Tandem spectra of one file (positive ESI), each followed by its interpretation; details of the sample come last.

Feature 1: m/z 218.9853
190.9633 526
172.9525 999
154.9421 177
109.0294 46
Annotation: Likely inorganic or metal-containing ion. Retention 33.1 min.

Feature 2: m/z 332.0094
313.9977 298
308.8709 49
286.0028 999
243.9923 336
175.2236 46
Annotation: No confident formula. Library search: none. Retention 33.1 min.

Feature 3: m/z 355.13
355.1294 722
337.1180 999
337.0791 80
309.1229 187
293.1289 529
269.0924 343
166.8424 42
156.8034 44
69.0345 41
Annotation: No confident formula. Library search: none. Retention 33.1 min.

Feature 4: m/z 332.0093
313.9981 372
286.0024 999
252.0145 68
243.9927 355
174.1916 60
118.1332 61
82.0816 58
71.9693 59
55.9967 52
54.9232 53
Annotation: Low-mass fragments fit 118.1332 C5H16N3+. No confident formula. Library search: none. Retention 33.1 min.

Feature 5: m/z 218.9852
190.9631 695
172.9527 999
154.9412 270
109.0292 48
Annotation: Likely inorganic or metal-containing ion. Retention 33.1 min.

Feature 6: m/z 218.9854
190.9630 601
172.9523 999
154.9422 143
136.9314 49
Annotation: Likely inorganic or metal-containing ion. Retention 33.1 min.

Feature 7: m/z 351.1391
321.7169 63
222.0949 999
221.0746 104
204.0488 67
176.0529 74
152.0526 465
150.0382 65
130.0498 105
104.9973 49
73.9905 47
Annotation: No confident formula. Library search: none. Retention 33.2 min.

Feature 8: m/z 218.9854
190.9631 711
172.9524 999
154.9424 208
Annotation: Likely inorganic or metal-containing ion. Retention 33.2 min.

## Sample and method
Species: Streptomyces coelicolor
MS platform: Diones UltiMate 3000
Preparation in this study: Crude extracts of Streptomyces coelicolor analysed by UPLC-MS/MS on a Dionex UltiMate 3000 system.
Project: Streptomyces data August 2019
Tags: Streptomyces
